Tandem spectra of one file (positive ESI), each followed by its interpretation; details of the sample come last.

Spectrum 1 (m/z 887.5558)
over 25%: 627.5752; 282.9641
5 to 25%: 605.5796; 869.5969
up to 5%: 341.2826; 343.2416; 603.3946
Tentative composition C47H84O13P+. This scan alone may not settle the call. Eluted at 31.9 min.

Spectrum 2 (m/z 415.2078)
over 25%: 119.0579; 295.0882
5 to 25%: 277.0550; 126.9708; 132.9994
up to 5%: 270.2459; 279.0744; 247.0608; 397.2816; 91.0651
Tentative composition C24H31O6+. This scan alone may not settle the call. Much of the strong signal is not assigned to this ion. Eluted at 31.6 min.

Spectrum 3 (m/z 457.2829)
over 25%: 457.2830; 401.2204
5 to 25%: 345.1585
Likely formula C28H41O3P ([M+H]+, ion C28H42O3P+). Estimated probability 0.71. Eluted at 31.8 min.
Chance of each structure for C28H41O3P [M+H]+: CC(C)(C)c1cc(C(C)(C)C)c2op(O)oc3c(C(C)(C)C)cc(C(C)(C)C)cc3c2c1, p=0.27; other, p=0.73
Peaks: 345.1585 C20H26O3P+; 401.2204 C24H34O3P+ (loss of C4H8); 457.2830 precursor

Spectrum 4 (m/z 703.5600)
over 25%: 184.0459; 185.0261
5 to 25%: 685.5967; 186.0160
Tentative composition C39H78N2O6P+. What was isolated is the M+2 isotope of that ion. Eluted at 32.7 min.

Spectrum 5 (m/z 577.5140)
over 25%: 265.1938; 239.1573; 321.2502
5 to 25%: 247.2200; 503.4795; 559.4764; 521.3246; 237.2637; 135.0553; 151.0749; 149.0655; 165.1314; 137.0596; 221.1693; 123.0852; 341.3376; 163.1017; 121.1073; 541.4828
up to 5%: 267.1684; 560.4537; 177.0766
Tentative composition C37H69O4+. Eluted at 32.0 min.

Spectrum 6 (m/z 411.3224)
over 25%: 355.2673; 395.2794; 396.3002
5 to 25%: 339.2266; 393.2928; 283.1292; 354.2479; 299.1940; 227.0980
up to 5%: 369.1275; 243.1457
Tentative composition C28H43O2+. This scan alone may not settle the call. Much of the strong signal is not assigned to this ion. Eluted at 31.8 min.

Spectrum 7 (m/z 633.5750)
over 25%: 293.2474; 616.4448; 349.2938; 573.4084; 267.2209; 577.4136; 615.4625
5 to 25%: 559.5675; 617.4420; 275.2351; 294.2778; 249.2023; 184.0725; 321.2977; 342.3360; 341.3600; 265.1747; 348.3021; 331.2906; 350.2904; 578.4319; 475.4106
Tentative composition C41H77O4+. This scan alone may not settle the call. Eluted at 31.6 min.

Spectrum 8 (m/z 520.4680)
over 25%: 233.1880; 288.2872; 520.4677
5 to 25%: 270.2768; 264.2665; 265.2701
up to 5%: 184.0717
Candidate ion formulas, none certain: C33H62NO3+ 0.90. If right, neutral C33H61NO3, [M+H]+. If C33H62NO3+: fragment formulas: 288.2872 C17H38NO2+, 270.2768 C17H36NO+, 264.2665 C18H34N+, 233.1880 C16H25O+. Eluted at 32.2 min.

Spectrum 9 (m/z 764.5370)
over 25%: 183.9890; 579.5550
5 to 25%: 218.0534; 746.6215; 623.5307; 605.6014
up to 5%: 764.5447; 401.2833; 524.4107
Tentative composition C40H79NO10P+. This scan alone may not settle the call. Eluted at 31.2 min.

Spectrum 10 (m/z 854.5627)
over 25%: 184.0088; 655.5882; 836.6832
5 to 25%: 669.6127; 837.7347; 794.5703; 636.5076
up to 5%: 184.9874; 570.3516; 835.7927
Tentative composition C50H81NO8P+. Eluted at 32.0 min.

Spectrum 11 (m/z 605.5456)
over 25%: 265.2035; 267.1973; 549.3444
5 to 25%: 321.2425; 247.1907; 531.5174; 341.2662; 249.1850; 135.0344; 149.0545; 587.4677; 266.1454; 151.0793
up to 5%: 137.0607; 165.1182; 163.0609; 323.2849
Ion formula C39H73O4+; adduct and structure open. This scan alone may not settle the call. Eluted at 32.1 min.

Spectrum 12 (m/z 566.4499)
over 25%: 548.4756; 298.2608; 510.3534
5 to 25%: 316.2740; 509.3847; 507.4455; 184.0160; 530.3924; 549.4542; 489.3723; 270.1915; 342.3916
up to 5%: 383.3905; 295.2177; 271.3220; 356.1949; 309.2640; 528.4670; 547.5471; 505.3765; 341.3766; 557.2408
Ion formula C30H65NO6P+; adduct and structure open. This scan alone may not settle the call. Eluted at 31.7 min.

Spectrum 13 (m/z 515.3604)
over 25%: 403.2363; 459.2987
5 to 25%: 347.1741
[M+H]+ of C32H51O3P; a weak lead is Irgafos 38, CCOP(Oc1c(C)cc(C(C)(C)C)cc1C(C)(C)C)Oc1c(C)cc(C(C)(C)C)cc1C(C)(C)C or something close to it. Likely class: Benzene and substituted derivatives. Estimated probability 0.52. Eluted at 32.4 min.
Chance of each structure for C32H51O3P [M+H]+: Irgafos 38, CCOP(Oc1c(C)cc(C(C)(C)C)cc1C(C)(C)C)Oc1c(C)cc(C(C)(C)C)cc1C(C)(C)C, p=0.21; CCCCOP(Oc1ccc(C(C)(C)C)cc1C(C)(C)C)Oc1ccc(C(C)(C)C)cc1C(C)(C)C (in silico), p=0.07; tert-butyl bis(2,4-ditert-butylphenyl) phosphite, CC(C)(C)OP(Oc1ccc(C(C)(C)C)cc1C(C)(C)C)Oc1ccc(C(C)(C)C)cc1C(C)(C)C, p=0.07; other, p=0.65
Peaks: 347.1741 C20H28O3P+; 403.2363 C24H36O3P+; 459.2987 C28H44O3P+ (loss of C4H8)

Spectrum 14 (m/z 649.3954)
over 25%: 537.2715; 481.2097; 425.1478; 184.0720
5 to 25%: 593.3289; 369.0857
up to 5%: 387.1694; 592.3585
Candidate ion formulas, none certain: C42H53N2O4+ 0.13. Eluted at 32.3 min.

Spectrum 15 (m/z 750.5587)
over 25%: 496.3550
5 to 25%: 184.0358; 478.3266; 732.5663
Tentative composition C40H81NO9P+. This scan alone may not settle the call. Eluted at 32.0 min.

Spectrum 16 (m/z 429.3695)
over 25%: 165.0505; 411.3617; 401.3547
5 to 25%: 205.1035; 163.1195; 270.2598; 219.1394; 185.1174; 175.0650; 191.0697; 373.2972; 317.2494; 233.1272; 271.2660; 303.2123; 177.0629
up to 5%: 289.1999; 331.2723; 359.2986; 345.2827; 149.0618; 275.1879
Tentative composition C29H49O2+. This scan alone may not settle the call. Much of the strong signal is not assigned to this ion. Eluted at 32.6 min.

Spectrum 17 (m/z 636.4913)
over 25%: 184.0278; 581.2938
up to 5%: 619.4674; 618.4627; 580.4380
Tentative composition C34H71NO7P+. This scan alone may not settle the call. Estimated probability 0.72. Eluted at 31.7 min.
Peaks: 184.0278 C8H9O3P+•; 619.4674 C34H68O7P+ (loss of NH3)

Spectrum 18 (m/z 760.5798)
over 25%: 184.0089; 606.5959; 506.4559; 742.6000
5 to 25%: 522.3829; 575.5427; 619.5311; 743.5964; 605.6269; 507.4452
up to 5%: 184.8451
Tentative composition C42H83NO8P+. This scan alone may not settle the call. Eluted at 31.5 min.

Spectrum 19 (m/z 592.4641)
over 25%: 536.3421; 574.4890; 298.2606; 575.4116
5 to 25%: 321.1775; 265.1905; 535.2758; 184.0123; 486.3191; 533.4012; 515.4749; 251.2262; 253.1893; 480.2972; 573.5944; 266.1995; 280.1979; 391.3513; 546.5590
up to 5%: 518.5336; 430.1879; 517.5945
Ion formula C32H67NO6P+; adduct and structure open. This scan alone may not settle the call. Eluted at 31.6 min.

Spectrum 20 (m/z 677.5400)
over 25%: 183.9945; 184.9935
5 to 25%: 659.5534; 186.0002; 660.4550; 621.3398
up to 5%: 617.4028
Tentative composition C43H74NaO4+. Another ion of the same compound would help confirm this. Much of the strong signal is not assigned to this ion. Eluted at 32.1 min.

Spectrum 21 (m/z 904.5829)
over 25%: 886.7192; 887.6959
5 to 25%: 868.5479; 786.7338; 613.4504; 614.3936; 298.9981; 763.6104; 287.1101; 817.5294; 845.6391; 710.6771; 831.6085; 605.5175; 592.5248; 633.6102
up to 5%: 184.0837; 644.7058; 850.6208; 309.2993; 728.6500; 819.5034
Tentative composition C47H87NO13P+. Much of the strong signal is not assigned to this ion. Eluted at 31.9 min.

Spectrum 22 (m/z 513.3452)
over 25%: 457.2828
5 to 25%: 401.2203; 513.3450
Tentative composition C32H50O3P+. Estimated probability 0.72. Eluted at 31.7 min.
Chance of each structure for C32H49O3P [M+H]+: CC(C)COp1oc2c(C(C)(C)C)cc(C(C)(C)C)cc2c2cc(C(C)(C)C)cc(C(C)(C)C)c2o1, p=0.12; CCCCOp1oc2c(C(C)(C)C)cc(C(C)(C)C)cc2c2cc(C(C)(C)C)cc(C(C)(C)C)c2o1 (in silico), p=0.08; CC(C)COp1oc2c(CC(C)C)cc(CC(C)C)cc2c2cc(CC(C)C)cc(CC(C)C)c2o1, p=0.04; other, p=0.76
Peaks: 401.2203 C24H34O3P+; 457.2828 C28H42O3P+ (loss of C4H8); 513.3450 precursor

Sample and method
Sample origin: Homo sapiens
Acquired on: LTQ Orbitrap Velos
Preparation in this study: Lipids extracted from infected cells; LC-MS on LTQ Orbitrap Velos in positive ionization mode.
Treatment: mock infection
Dose: MOI 5
Time: 24 h post-infection
Strain: 2B4
Method: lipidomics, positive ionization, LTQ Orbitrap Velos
Material: cells
Project: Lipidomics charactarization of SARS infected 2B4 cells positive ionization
Tags: proteomics
Accession: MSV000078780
